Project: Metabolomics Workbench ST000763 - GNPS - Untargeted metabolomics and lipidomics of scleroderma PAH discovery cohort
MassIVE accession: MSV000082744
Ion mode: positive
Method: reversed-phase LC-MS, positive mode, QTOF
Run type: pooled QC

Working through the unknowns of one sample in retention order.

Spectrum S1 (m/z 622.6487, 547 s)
88.1101 | 2 / 111.1216 | 1 / 182.0951 | 1 / 254.2851 | 4 "C17H36N+" / 268.3013 | 18 "C18H38N+" / 272.2941 | 1 "C17H38NO+" / 282.2781 | 1 / 286.3103 | 6 "C18H40NO+" / 354.3703 | 10 / 369.3442 | 1 / 604.5904 | 2 / 604.6348 | 22 / 605.6233 | 13 "C41H81O2+ (NH3 lost)" / 622.6511 | 100 "precursor"
Call: Ion C41H84NO2+, likely [M+H]+ of C41H83NO2; structure open. Class: Fatty Acyls.
Possible structures for C41H83NO2 [M+H]+ (probability): CCCCCCCCCCCCCCCCCCCCCCC(=O)NC(C)C(O)CCCCCCCCCCCCCCC (in silico): 0.19; other: 0.81

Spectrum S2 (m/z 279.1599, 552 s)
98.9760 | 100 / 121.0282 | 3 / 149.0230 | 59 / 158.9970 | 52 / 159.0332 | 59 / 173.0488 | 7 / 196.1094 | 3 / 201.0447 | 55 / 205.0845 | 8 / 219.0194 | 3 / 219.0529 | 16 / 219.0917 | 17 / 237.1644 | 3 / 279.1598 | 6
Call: Reads as calcium adduct ion (CaC10H27N2O4+).

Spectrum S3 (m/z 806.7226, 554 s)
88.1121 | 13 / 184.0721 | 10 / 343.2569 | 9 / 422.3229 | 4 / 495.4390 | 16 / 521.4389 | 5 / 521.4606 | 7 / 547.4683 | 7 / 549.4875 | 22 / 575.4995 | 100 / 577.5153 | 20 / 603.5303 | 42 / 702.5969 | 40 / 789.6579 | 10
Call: Ion formula probably C50H96NO6+. This scan alone may not settle the call.

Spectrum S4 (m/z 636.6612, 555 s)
268.2997 | 23 "C18H38N+" / 286.3092 | 3 "C18H40NO+" / 296.3305 | 1 / 368.3882 | 9 "C24H50NO+" / 618.6536 | 32 "C42H84NO+ (H2O lost)" / 619.6227 | 1 / 636.6641 | 100 "precursor"
Call: [M+H]+ of C42H85NO2; a weak lead is N-[(2S,3R)-3-hydroxyoctadecan-2-yl]tetracosanamide, CCCCCCCCCCCCCCCCCCCCCCCC(=O)NC(C)C(O)CCCCCCCCCCCCCCC or something close to it.
Possible structures for C42H85NO2 [M+H]+ (probability): N-[(2S,3R)-3-hydroxyoctadecan-2-yl]tetracosanamide, CCCCCCCCCCCCCCCCCCCCCCCC(=O)NC(C)C(O)CCCCCCCCCCCCCCC: 0.53; N-(1-hydroxyoctadecan-2-yl)tetracosanamide, CCCCCCCCCCCCCCCCCCCCCCCC(=O)NC(CO)CCCCCCCCCCCCCCCC: 0.05; other: 0.42

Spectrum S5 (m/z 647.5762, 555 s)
147.1163 | 1 "C11H15+" / 161.1315 | 1 "C12H17+" / 279.2311 | 6 "C18H31O2+" / 291.1153 | 1 / 359.2946 | 3 "C24H39O2+" / 367.3333 | 3 / 369.3512 | 17 "C27H45+" / 371.2934 | 2 "C25H39O2+" / 403.2384 | 1 / 439.3514 | 1 / 441.2920 | 2 / 463.4238 | 1 / 535.4430 | 1 / 647.5752 | 100 "precursor"
Call: Tentatively the lipid CE 18:3 (C45H74O2, [M+H]+).

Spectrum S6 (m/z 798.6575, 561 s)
149.0228 | 3 "C8H5O3+" / 161.1337 | 2 / 184.0728 | 1 / 279.1586 | 2 "C16H23O4+" / 391.2830 | 14 "C24H39O4+" / 499.3778 | 2 "C32H51O4+" / 501.3946 | 8 "C32H53O4+" / 525.3924 | 11 "C34H53O4+" / 527.4067 | 4 "C34H55O4+" / 575.5005 | 34 "C37H67O4+" / 577.5129 | 2 / 713.5833 | 2 "C49H77O3+ (CH11NO3 lost)" / 780.5459 | 1 / 798.6554 | 100 "precursor"
Call: Ion formula probably C50H88NO6+.

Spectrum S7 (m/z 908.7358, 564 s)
88.1126 | 2 / 311.2578 | 2 "C19H35O3+" / 573.4856 | 2 "C37H65O4+" / 587.4647 | 3 "C37H63O5+" / 597.4842 | 24 "C39H65O4+" / 599.5004 | 12 "C39H67O4+" / 601.5160 | 6 "C39H69O4+" / 621.4852 | 2 "C41H65O4+" / 623.4962 | 3 / 625.5160 | 2 "C41H69O4+" / 649.5169 | 4 "C43H69O4+" / 873.6948 | 1 "C57H93O6+ (H2O + NH3 lost)" / 891.7011 | 12 / 908.7308 | 100 "precursor"
Call: Ion C57H98NO7+, likely [M+NH4]+ of C57H94O7; structure open. Class: Glycerolipids.

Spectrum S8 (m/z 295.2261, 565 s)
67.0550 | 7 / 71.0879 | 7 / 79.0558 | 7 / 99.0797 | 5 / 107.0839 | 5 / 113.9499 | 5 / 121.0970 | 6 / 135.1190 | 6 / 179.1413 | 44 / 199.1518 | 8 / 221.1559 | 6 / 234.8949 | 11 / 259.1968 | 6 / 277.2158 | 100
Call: Mass differences fit H2O to 277.2158. Fragments with one fitting formula: 67.0550 C5H7+. Formula: undetermined. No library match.

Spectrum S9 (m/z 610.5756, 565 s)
88.1136 | 3 / 123.1181 | 2 / 309.2785 | 98 "C20H37O2+" / 337.3103 | 91 "C22H41O2+" / 355.0674 | 7 / 550.4472 | 4 / 575.5171 | 13 / 575.6119 | 3 / 593.5416 | 10 / 593.5734 | 6 / 610.5726 | 100 "precursor"
Call: Ion formula probably C38H76NO4+.

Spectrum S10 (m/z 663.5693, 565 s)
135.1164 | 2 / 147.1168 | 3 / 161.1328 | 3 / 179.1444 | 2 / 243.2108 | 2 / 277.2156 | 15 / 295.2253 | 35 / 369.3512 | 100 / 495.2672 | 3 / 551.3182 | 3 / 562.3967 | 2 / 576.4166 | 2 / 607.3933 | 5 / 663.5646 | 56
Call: Tentative formulas, best first: C45H75O3+ (score 0.75, explains 70%). If right, neutral C45H74O3, [M+H]+. If C45H75O3+: fragments: 369.3512 C27H45+, 295.2253 C18H31O3+, 277.2156 C18H29O2+. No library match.

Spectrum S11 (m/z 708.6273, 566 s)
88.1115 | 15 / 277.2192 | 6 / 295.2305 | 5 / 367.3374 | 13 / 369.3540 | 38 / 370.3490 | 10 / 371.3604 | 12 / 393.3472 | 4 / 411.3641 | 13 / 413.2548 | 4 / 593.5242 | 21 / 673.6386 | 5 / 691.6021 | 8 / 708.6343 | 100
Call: Mass differences fit NH3 to 691.6021. Fragments with one fitting formula: 88.1115 C5H14N+. Formula: undetermined. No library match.

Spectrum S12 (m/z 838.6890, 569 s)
493.4242 | 5 "C31H57O4+" / 517.4241 | 4 "C33H57O4+" / 523.4694 | 8 "C33H63O4+" / 547.4678 | 3 / 551.5058 | 4 / 565.4835 | 12 "C35H65O5+" / 575.5036 | 3 "C37H67O4+" / 593.5088 | 3 / 599.4992 | 5 / 761.5060 | 10 / 773.5389 | 8 / 791.5423 | 4 / 821.6665 | 7 "C53H89O6+ (NH3 lost)" / 838.6893 | 100 "precursor"
Call: Ion formula probably C53H92NO6+.

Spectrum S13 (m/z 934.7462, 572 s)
88.1133 | 2 / 339.2888 | 2 "C21H39O3+" / 599.5006 | 2 "C39H67O4+" / 613.4735 | 2 "C38H63NO5+•" / 615.4980 | 2 "C39H67O5+" / 623.5027 | 19 "C41H67O4+" / 625.5182 | 12 "C41H69O4+" / 647.5063 | 2 "C43H67O4+" / 649.5165 | 2 "C43H69O4+" / 874.7308 | 1 "C57H96NO5+ (C2H4O2 lost)" / 881.5641 | 1 / 899.7641 | 1 / 917.7187 | 8 "C59H97O7+ (NH3 lost)" / 934.7493 | 100 "precursor"
Call: Ion C59H100NO7+, likely [M+NH4]+ of C59H96O7; structure open.

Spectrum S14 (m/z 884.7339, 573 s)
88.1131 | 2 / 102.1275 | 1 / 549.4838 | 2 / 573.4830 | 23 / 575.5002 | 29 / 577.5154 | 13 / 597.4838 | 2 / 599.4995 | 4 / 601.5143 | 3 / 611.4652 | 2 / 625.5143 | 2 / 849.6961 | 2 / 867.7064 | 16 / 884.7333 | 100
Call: Mass differences fit NH3 to 867.7064. Fragments with one fitting formula: 102.1275 C6H16N+. Formula: undetermined. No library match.

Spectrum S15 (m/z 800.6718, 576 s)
161.1324 | 1 / 184.0746 | 2 "C12H10NO+" / 392.2864 | 1 / 501.3958 | 8 "C32H53O4+" / 527.4062 | 10 "C34H55O4+" / 529.4459 | 1 / 546.4401 | 1 / 577.5170 | 35 "C37H69O4+" / 600.5110 | 2 / 782.6841 | 1 / 795.6468 | 3 / 800.6752 | 100 "precursor"
Call: Ion formula probably C50H90NO6+.

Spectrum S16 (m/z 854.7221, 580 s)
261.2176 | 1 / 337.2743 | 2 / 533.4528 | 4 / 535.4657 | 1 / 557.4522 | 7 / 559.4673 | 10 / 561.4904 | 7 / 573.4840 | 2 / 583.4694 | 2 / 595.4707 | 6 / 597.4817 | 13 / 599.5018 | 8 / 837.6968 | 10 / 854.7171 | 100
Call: Ion formula C54H96NO6+; adduct and structure open. This scan alone may not settle the call.

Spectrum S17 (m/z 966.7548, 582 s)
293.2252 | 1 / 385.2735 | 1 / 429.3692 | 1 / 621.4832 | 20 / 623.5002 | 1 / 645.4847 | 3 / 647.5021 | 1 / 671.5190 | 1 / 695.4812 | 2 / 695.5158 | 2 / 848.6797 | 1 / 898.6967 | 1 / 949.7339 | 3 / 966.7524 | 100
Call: Ion formula C63H100NO6+; adduct and structure open.

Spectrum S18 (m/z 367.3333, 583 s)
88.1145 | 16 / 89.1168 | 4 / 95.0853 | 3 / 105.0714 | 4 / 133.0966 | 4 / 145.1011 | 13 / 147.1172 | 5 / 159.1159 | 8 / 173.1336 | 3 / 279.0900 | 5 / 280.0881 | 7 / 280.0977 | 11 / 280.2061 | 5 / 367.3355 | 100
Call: Ion formula probably C27H43+. This scan alone may not settle the call.

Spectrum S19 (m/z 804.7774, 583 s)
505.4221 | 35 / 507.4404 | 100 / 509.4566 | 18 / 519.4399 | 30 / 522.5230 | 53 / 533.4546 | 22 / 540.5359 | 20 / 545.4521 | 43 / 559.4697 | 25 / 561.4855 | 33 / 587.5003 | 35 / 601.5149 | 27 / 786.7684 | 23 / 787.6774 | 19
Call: Ion formula probably C52H102NO4+.

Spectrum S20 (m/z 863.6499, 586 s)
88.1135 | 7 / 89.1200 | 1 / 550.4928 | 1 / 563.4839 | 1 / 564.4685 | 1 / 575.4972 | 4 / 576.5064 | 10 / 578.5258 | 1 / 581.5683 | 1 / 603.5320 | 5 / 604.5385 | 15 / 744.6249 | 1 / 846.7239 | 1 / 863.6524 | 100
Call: Ion formula C53H92KO6+; adduct and structure open. Another ion of the same compound would help confirm this.

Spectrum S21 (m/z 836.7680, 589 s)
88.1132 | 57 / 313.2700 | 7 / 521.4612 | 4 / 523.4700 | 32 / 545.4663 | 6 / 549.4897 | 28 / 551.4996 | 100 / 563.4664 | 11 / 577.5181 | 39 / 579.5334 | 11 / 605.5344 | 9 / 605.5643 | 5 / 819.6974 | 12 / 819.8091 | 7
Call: Ion formula C52H102NO6+; adduct and structure open. This scan alone may not settle the call.

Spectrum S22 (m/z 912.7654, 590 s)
88.1136 | 5 / 523.4685 | 2 / 575.4977 | 2 / 577.5165 | 16 "C37H69O4+" / 591.4915 | 2 / 597.4818 | 1 / 599.5040 | 5 "C39H67O4+" / 601.5173 | 25 "C39H69O4+" / 603.5296 | 28 / 613.4783 | 2 / 625.5151 | 6 "C41H69O4+" / 895.7330 | 12 "C57H99O7+ (NH3 lost)" / 899.7075 | 2 / 912.7681 | 100 "precursor"
Call: Ion formula C57H102NO7+; adduct and structure open. Class: Glycerolipids.

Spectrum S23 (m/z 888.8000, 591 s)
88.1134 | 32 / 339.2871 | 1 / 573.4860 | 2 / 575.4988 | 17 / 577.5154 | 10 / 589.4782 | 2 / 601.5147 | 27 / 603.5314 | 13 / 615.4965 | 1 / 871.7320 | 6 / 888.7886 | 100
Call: Ion formula probably C56H106NO6+. This scan alone may not settle the call.

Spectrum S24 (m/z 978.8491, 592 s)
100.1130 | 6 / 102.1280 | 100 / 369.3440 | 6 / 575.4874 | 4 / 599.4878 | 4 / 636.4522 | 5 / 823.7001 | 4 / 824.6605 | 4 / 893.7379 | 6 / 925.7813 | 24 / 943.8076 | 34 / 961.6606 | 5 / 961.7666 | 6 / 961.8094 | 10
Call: Fragments with one fitting formula: 102.1280 C6H16N+, 100.1130 C6H14N+. Formula: undetermined. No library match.

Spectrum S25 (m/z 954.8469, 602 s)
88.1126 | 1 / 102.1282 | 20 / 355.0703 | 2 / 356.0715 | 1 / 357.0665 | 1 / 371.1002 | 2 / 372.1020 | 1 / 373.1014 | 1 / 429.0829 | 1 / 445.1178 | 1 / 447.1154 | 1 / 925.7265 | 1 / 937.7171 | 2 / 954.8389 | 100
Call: Fragments with one fitting formula: 102.1282 C6H16N+, 88.1126 C5H14N+. Formula: undetermined. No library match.

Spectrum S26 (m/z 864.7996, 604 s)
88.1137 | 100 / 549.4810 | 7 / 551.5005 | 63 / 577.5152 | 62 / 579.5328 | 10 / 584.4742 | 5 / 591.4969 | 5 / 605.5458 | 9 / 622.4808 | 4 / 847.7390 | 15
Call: Ion formula probably C54H106NO6+. This scan alone may not settle the call.

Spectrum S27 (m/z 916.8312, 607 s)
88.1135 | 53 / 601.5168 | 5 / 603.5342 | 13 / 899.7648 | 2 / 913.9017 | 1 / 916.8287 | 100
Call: Ion formula C58H110NO6+; adduct and structure open. This scan alone may not settle the call.

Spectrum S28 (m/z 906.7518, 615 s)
102.1285 | 10 / 577.5157 | 1 "C37H69O4+" / 578.5211 | 1 / 624.5025 | 1 / 625.5031 | 1 / 906.7490 | 100 "precursor"
Call: Ion formula probably C58H100NO6+. This scan alone may not settle the call.

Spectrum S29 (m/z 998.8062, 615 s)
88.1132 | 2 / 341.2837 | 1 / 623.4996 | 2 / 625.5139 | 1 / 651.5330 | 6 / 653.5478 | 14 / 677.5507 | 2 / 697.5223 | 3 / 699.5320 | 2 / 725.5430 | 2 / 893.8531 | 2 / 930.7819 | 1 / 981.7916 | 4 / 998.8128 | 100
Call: Ion formula probably C65H106NO6+.
